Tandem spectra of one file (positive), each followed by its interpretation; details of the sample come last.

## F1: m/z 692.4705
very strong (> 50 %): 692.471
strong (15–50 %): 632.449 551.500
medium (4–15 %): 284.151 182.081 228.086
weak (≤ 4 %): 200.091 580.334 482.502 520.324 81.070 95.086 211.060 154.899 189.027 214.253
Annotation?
Neutral losses: C2H4O2 to 632.449. C37H67NNaO9+; most likely C37H67NO9 as [M+Na]+. No structure assigned. A better scan would help confirm this. It comes off at 360 s.

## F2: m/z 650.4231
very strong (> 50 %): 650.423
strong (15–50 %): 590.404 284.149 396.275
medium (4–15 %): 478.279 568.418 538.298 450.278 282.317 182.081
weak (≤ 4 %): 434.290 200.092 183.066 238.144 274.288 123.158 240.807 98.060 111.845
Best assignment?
Neutral losses: C2H4O2 to 590.404. C34H61NNaO9+; most likely C34H61NO9 as [M+Na]+. No structure assigned. It comes off at 349 s.

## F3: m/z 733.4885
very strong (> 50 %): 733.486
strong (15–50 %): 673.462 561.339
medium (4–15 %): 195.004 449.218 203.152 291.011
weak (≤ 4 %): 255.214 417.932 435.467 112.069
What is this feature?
Tentative composition C37H73NaO10P+. What was isolated is the M+2 isotope of that ion. It comes off at 375 s.

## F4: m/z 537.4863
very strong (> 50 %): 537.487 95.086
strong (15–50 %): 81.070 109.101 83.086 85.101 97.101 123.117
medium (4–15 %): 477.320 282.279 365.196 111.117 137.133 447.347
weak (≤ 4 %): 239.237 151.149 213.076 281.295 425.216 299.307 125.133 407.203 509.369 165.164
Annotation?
Low-mass fragments fit 123.117 C9H15+, 111.117 C8H15+, 109.101 C8H13+, 97.101 C7H13+, 95.086 C7H11+, 85.101 C6H13+, 83.086 C6H11+, 81.070 C6H9+. Tentative formulas, best first: C34H65O4+ (70% of fragment height). It comes off at 339 s.

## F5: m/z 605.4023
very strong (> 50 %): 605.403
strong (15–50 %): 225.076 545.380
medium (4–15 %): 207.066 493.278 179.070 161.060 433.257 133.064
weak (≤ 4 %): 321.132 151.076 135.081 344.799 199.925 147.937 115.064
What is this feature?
Neutral losses: C2H4O2 to 545.380. Tentative composition C33H58NaO8+. It comes off at 371 s.

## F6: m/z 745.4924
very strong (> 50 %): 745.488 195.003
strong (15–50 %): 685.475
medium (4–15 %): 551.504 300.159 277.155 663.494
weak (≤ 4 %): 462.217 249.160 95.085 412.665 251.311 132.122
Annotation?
Tentative formulas, best first: C42H70N2O7P+ (86% of fragment height). It comes off at 353 s.

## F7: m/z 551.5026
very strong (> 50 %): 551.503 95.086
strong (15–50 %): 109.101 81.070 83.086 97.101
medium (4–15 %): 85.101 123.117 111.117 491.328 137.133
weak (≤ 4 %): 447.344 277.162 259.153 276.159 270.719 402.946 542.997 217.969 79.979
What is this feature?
Peaks explained: 109.101 C8H13+, 95.086 C7H11+, 81.070 C6H9+. Tentative composition C35H67O4+. It comes off at 342 s.

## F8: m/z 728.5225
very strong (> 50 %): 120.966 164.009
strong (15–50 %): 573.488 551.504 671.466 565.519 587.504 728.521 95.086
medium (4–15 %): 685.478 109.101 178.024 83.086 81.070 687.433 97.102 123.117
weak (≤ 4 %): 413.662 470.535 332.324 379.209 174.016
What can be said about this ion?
Neutral losses: C2H8NO4P to 587.504. The ion is C38H76NNaO8P+. Class: Glycerophospholipids. It comes off at 337 s.

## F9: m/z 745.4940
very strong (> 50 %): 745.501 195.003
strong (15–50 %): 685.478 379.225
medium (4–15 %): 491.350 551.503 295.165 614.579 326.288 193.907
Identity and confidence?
Tentative composition C38H75NaO10P+. It comes off at 357 s.

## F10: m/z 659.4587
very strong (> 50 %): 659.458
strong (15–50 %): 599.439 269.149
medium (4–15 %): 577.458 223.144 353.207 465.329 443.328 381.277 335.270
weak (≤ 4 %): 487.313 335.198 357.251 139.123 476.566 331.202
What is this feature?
Neutral losses: C2H4O2 to 599.439. Main product ions: 599.439 C34H60N2NaO5+, 269.149 C13H21N2O4+. C36H64N2NaO7+; most likely C36H64N2O7 as [M+Na]+. No structure assigned. It comes off at 356 s.

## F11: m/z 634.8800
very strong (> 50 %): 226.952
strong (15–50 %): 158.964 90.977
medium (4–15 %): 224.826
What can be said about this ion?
Likely inorganic or metal-containing ion. It comes off at 377 s.

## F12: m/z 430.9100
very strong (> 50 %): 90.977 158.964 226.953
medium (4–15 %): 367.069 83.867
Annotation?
Likely inorganic or metal-containing ion. It comes off at 367 s.

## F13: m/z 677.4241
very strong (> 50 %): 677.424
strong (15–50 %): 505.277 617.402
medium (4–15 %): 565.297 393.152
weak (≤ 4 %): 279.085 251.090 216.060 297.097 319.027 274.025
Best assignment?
Neutral losses: C2H4O2 to 617.402. Tentative formulas, best first: C36H62NaO10+ (94% of fragment height). It comes off at 350 s.

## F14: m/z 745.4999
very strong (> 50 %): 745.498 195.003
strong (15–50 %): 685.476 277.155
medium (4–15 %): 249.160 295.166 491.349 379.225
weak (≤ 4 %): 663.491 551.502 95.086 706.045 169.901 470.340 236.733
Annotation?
Neutral losses: C2H4O2 to 685.476. Main product ions: 685.476 C36H71NaO8P+, 277.155 C11H27NaO4P+, 195.003 C3H9NaO6P+. Tentative composition C38H75NaO10P+. It comes off at 360 s.

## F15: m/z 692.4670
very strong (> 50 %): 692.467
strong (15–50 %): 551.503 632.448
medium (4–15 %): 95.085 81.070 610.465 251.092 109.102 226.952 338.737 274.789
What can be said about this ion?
Neutral losses: C2H4O2 to 632.448. Low-mass fragments fit 109.102 C8H13+, 95.085 C7H11+, 81.070 C6H9+. It comes off at 360 s.

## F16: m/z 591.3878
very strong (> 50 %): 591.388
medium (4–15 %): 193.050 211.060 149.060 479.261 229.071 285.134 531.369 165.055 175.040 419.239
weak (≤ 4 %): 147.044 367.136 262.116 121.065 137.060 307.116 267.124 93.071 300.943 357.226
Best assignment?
Neutral losses: C2H4O2 to 531.369. Peaks explained: 479.261 C24H40NaO8+, 285.134 C14H21O6+, 229.071 C10H13O6+, 211.060 C10H11O5+, 193.050 C10H9O4+, 149.060 C9H9O2+. Tentative composition C32H56NaO8+. It comes off at 359 s.

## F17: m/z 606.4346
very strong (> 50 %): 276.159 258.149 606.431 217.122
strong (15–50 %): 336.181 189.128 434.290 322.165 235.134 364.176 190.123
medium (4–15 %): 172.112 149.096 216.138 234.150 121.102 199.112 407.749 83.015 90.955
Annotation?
Low-mass fragments fit 172.112 C12H14N+, 121.102 C9H13+. Tentative formulas, best first: C35H60NO7+ (93% of fragment height). It comes off at 362 s.

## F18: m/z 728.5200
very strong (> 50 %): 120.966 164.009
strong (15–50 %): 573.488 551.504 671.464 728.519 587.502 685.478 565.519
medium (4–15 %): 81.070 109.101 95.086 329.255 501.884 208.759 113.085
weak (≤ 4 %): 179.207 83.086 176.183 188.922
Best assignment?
Neutral losses: C2H8NO4P to 587.502. The ion is C38H76NNaO8P+. Class: Glycerophospholipids. It comes off at 339 s.

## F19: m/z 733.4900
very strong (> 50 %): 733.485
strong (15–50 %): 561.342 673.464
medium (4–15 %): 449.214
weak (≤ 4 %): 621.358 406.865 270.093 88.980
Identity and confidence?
Tentative composition C37H73NaO10P+. What was isolated is the M+2 isotope of that ion. It comes off at 371 s.

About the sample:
Species: Bacillus subtilis
Instrument: Q Exactive
This injection: medium: LB
Dataset: Bacilus subtilis fungus interaction II
MassIVE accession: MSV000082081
